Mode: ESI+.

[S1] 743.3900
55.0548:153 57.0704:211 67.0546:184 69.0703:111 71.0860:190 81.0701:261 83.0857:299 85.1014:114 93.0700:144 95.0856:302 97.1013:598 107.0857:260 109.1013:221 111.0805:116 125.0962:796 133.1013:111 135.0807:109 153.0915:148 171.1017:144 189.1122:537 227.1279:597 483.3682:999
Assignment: By mass alone: 109.1013 C8H13+, 107.0857 C8H11+, 97.1013 C7H13+, 95.0856 C7H11+, 93.0700 C7H9+, 85.1014 C6H13+, 83.0857 C6H11+, 81.0701 C6H9+, 71.0860 C5H11+, 69.0703 C5H9+, 67.0546 C5H7+, 57.0704 C4H9+, 55.0548 C4H7+. RT 5.2 min.

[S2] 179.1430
55.0185:111[C3H3O+ (C9H16 lost)] 55.0548:112[C4H7+ (C8H12O lost)] 58.0657:371 67.0546:400[C5H7+ (C7H12O lost)] 79.0545:241[C6H7+ (C6H12O lost)] 81.0702:555[C6H9+ (C6H10O lost)] 83.0495:152[C5H7O+ (C7H12 lost)] 83.0858:131[C6H11+ (C6H8O lost)] 91.0544:522[C7H7+ (C5H12O lost)] 93.0700:231[C7H9+ (C5H10O lost)] 95.0857:592[C7H11+ (C5H8O lost)] 97.0650:159[C6H9O+ (C6H10 lost)] 105.0700:284[C8H9+ (C4H10O lost)] 109.1013:164[C8H13+ (C4H6O lost)] 119.0493:999 119.0857:434[C9H11+ (C3H8O lost)] 120.0528:148 121.1016:94 133.1013:326 147.0442:180 161.1328:315[C12H17+ (H2O lost)] 179.1434:775[precursor]
Assignment: Ion formula C12H19O+; adduct and structure open. Estimated probability 1.00. RT 5.3 min.

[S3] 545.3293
55.0548:208[C4H7+] 57.0704:473[C4H9+] 67.0546:202[C5H7+] 81.0702:218[C6H9+] 83.0858:756[C6H11+] 95.0856:215[C7H11+] 97.1013:611[C7H13+] 107.0857:251[C8H11+] 109.1013:258[C8H13+] 111.0806:466[C7H11O+] 125.0962:876 127.1118:315[C8H15O+] 157.0863:247[C8H13O3+] 175.0968:588[C8H15O4+] 189.1123:666[C9H17O4+] 213.1124:798[C11H17O4+] 227.1281:999[C12H19O4+] 357.2278:423[C19H33O6+ (C9H16O4 lost)] 371.2432:406[C20H35O6+ (C8H14O4 lost)] 383.2070:432[C20H31O7+ (C8H18O3 lost)] 401.2175:318[C20H33O8+ (C8H16O2 lost)] 527.3193:225[C28H47O9+ (H2O lost)]
Assignment: Best ion formula, uncertain: C28H49O10+. RT 5.3 min.

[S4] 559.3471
55.0548:109[C4H7+] 57.0705:275[C4H9+] 67.0547:155[C5H7+] 81.0701:119[C6H9+] 83.0858:174[C6H11+] 93.0700:99[C7H9+] 95.0857:124[C7H11+] 97.1013:557[C7H13+] 107.0856:201[C8H11+] 109.1013:185[C8H13+] 125.0962:808 127.1118:183[C8H15O+] 135.0805:106[C9H11O+] 153.0911:119[C9H13O2+] 171.1019:150[C9H15O3+] 189.1123:705[C9H17O4+] 227.1282:999[C12H19O4+] 245.1383:103[C12H21O5+] 371.2433:476[C20H35O6+ (C9H16O4 lost)] 397.2229:288[C21H33O7+ (C8H18O3 lost)] 415.2328:218[C21H35O8+ (C8H16O2 lost)] 541.3364:116[C29H49O9+ (H2O lost)]
Assignment: Best ion formula, uncertain: C29H51O10+. RT 5.3 min.

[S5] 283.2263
57.0704:269[C4H9+] 67.0546:82[C5H7+] 69.0703:84[C5H9+] 71.0859:239[C5H11+] 81.0701:163[C6H9+] 83.0858:61[C6H11+] 85.1014:98[C6H13+ (C11H18O3 lost)] 93.0700:67[C7H9+ (C10H22O3 lost)] 95.0856:167[C7H11+ (C10H20O3 lost)] 107.0856:52[C8H11+ (C9H20O3 lost)] 109.1013:87[C8H13+ (C9H18O3 lost)] 121.1013:102 123.1169:57[C9H15+ (C8H16O3 lost)] 135.1169:61[C10H15+ (C7H16O3 lost)] 141.1275:79[C9H17O+ (C8H14O2 lost)] 151.1120:428[C10H15O+ (C7H16O2 lost)] 169.1225:67[C10H17O2+ (C7H14O lost)] 169.1588:137[C11H21O+ (C6H10O2 lost)] 183.1382:90[C11H19O2+ (C6H12O lost)] 237.2216:405[C16H29O+ (CH2O2 lost)] 242.2845:999 265.2163:95[C17H29O2+ (H2O lost)]
Assignment: Ion formula C17H31O3+; adduct and structure open. Estimated probability 0.98. RT 5.3 min.

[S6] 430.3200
57.0704:165[C4H9+] 69.0703:356[C5H9+] 71.0859:155[C5H11+] 81.0702:387[C6H9+] 83.0858:243[C6H11+] 93.0700:175[C7H9+] 95.0857:415[C7H11+] 97.0649:238[C6H9O+] 97.1014:280[C7H13+] 99.0806:169[C6H11O+] 107.0857:159[C8H11+] 109.1014:279[C8H13+] 111.1170:154[C8H15+] 121.1013:219 123.1169:157[C9H15+] 125.0599:202[C7H9O2+] 133.1013:161 135.1170:205[C10H15+] 147.1168:158[C11H15+] 217.1956:177[C16H25+] 271.2268:999[C16H31O3+ (C7H13NO3 lost)] 395.2799:407[C23H39O5+ (H2O + NH3 lost)]
Assignment: Likely formula C23H40O6 ([M+NH4]+, ion C23H44NO6+). Estimated probability 0.87. RT 5.3 min.

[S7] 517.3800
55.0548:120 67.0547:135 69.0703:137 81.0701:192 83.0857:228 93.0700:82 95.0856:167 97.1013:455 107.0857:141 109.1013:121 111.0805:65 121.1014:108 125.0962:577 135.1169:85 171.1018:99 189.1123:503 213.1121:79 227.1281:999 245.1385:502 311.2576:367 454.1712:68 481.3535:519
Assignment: By mass alone: 135.1169 C10H15+, 109.1013 C8H13+, 107.0857 C8H11+, 97.1013 C7H13+, 95.0856 C7H11+, 93.0700 C7H9+, 83.0857 C6H11+, 81.0701 C6H9+, 69.0703 C5H9+, 67.0547 C5H7+, 55.0548 C4H7+. RT 5.3 min.

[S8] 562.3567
55.0548:142[C4H7+] 57.0704:327[C4H9+] 67.0547:120[C5H7+] 83.0858:481[C6H11+] 97.1013:393[C7H13+] 107.0857:132[C8H11+] 109.1013:150[C8H13+] 111.0806:308[C7H11O+] 125.0962:596 127.1119:249[C8H15O+] 157.0862:211[C8H13O3+] 171.1018:127[C9H15O3+] 175.0967:469[C8H15O4+] 189.1123:530[C9H17O4+] 213.1124:794[C11H17O4+] 227.1282:999[C12H19O4+] 245.1385:129[C12H21O5+] 357.2278:496[C19H33O6+] 371.2434:431[C20H35O6+ (C8H17NO4 lost)] 383.2070:467 401.2175:380[C20H33O8+ (C8H19NO2 lost)] 527.3201:282[C28H47O9+ (H2O + NH3 lost)]
Assignment: Best ion formula, uncertain: C28H52NO10+. RT 5.3 min.

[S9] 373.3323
55.0548:256[C4H7+] 57.0704:444[C4H9+] 67.0547:204[C5H7+] 69.0703:739[C5H9+] 71.0859:280[C5H11+] 81.0701:498[C6H9+] 83.0858:828[C6H11+] 95.0856:526[C7H11+] 97.1013:999[C7H13+] 106.0500:199 107.0857:186[C8H11+] 109.1013:383[C8H13+] 111.1169:494[C8H15+] 121.1014:245 123.1169:208[C9H15+] 125.1325:171[C9H17+] 133.1013:206 135.1170:211[C10H15+] 147.1170:175[C11H15+] 149.1326:168[C11H17+] 161.1327:150[C12H17+] 319.2994:257[C22H39O+ (3 H2O lost)]
Assignment: [M+H]+ of C22H44O4; a weak lead is 11,14-dihydroxydocosanoic acid, CCCCCCCCC(O)CCC(O)CCCCCCCCCC(=O)O or something close to it. Class: Fatty Acyls. Estimated probability 0.51. RT 5.3 min.

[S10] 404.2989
57.0704:531[C4H9+] 67.0546:265[C5H7+] 69.0703:383[C5H9+] 71.0859:286[C5H11+] 81.0702:643[C6H9+] 83.0858:336[C6H11+] 93.0702:268[C7H9+] 95.0857:492[C7H11+] 97.1015:270[C7H13+] 107.0857:270[C8H11+] 109.1013:565[C8H13+] 119.0858:176[C9H11+] 121.1014:292 123.1170:741[C9H15+] 127.1120:339[C8H15O+] 133.1015:342 147.1166:195[C11H15+] 151.1121:222[C10H15O+] 187.1333:347[C10H19O3+] 201.1486:999[C11H21O3+] 243.1582:365[C13H23O4+ (C8H19NO2 lost)] 369.2644:879[C21H37O5+ (H2O + NH3 lost)]
Assignment: Best ion formula, uncertain: C21H42NO6+. RT 5.3 min.

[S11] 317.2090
55.0548:34[C4H7+] 57.0704:40[C4H9+] 60.0449:41 67.0547:46[C5H7+] 69.0703:57[C5H9+] 71.0495:106[C4H7O+] 81.0702:95[C6H9+] 83.0857:68[C6H11+] 93.0699:32[C7H9+] 95.0856:122[C7H11+] 97.1014:53[C7H13+] 107.0859:30[C8H11+] 109.1013:91[C8H13+] 111.1169:35[C8H15+] 121.1013:35 123.1170:36[C9H15+ (C11H14O3 lost)] 147.0806:39[C10H11O+ (C10H18O2 lost)] 271.2058:76[C19H27O+ (CH2O2 lost)] 281.2821:27 298.3104:54 299.1997:37[C20H27O2+ (H2O lost)] 317.2091:999[precursor]
Assignment: Likely formula C20H28O3 ([M+H]+, ion C20H29O3+). A better scan would help confirm this. Estimated probability 0.79. RT 5.3 min.
Candidates for C20H28O3 [M+H]+, with the chance of each: hydroxyretinoate, CC(C=CC1=C(C)C(O)CCC1(C)C)=CC=CC(C)=CC(=O)O 24% | CC(C)(O)c1ccc2c(c1)CCC1C(C)(C(=O)O)CCCC21C 5% | CC1(C)C(O)CCC2(C)C(OC(=O)c3ccccc3)CCCC12 3% | something else 68%

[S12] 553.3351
67.0547:215[C5H7+] 71.0860:120[C5H11+] 81.0702:152[C6H9+] 83.0858:118[C6H11+] 93.0700:145[C7H9+] 95.0857:118[C7H11+] 97.1013:257[C7H13+] 107.0857:211[C8H11+] 109.1013:183[C8H13+] 125.0962:321 165.0914:281[C10H13O2+] 171.1020:158[C9H15O3+] 189.1125:185[C9H17O4+] 193.1225:999[C12H17O2+] 227.1282:475[C12H19O4+] 245.1383:177[C12H21O5+] 245.1901:125[C17H25O+] 291.1953:707 367.3212:197 368.3243:113 535.3268:143[C28H48NaO8+ (H2O lost)] 553.3327:221[precursor]
Assignment: Best ion formula, uncertain: C28H50NaO9+. RT 5.3 min.

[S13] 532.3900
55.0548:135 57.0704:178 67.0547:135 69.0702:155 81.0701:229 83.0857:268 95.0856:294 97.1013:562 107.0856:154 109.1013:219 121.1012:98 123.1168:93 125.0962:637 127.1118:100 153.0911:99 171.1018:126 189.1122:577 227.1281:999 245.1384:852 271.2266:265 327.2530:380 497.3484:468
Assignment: By mass alone: 123.1168 C9H15+, 109.1013 C8H13+, 107.0856 C8H11+, 97.1013 C7H13+, 95.0856 C7H11+, 83.0857 C6H11+, 81.0701 C6H9+, 69.0702 C5H9+, 67.0547 C5H7+, 57.0704 C4H9+, 55.0548 C4H7+. RT 5.3 min.

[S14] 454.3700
57.0704:63[C4H9+] 69.0703:37 71.0859:59[C5H11+] 81.0702:56[C6H9+] 83.0858:38 85.1014:44[C6H13+] 89.0599:999[C4H9O2+] 93.0701:38 95.0856:79[C7H11+] 97.1013:40 107.0856:42[C8H11+] 109.1013:65[C8H13+] 121.1013:42 133.0860:558 135.1168:30 177.1124:169[C8H17O4+] 195.1227:30 239.1487:35 283.1750:469[C12H27O7+ (C11H25N lost)]
Assignment: [M+NH4]+ of C23H48O7; a weak lead is CCCCCCCCCCCOCCOCCOCCOCCOCCOCCO or something close to it. Class: Organooxygen compounds. Estimated probability 0.62. RT 5.3 min.
Candidates for C23H48O7 [M+NH4]+, with the chance of each: CCCCCCCCCCCOCCOCCOCCOCCOCCOCCO 62% | something else 38%

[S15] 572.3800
67.0547:230[C5H7+] 81.0701:405[C6H9+] 83.0858:263[C6H11+] 89.0598:220[C4H9O2+] 93.0700:357[C7H9+] 95.0856:388[C7H11+] 97.1013:372[C7H13+] 107.0857:304[C8H11+] 109.1014:265[C8H13+] 119.0857:175[C9H11+] 121.1012:177 123.0807:305 125.0963:634 133.1014:226 189.1123:443[C9H17O4+] 193.1226:457[C12H17O2+] 194.1261:265 227.1281:999[C12H19O4+] 245.1382:470[C12H21O5+] 275.2005:314[C18H27O2+] 293.2110:468[C18H29O3+] 537.3417:209[C30H49O8+ (H2O + NH3 lost)]
Assignment: Likely formula C30H50O9 ([M+NH4]+, ion C30H54NO9+). A better scan would help confirm this. Estimated probability 0.76. RT 5.3 min.

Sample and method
Source: Homo sapiens
Instrument: Q Exactive
Method: C18 positive ESI, Q Exactive
Clinical group: healthy
Extract: ethanol-water (9:1)
Material: vagina
Study: Amerindians UrbanizationGradient
Keywords: feces, urine, skin, urban
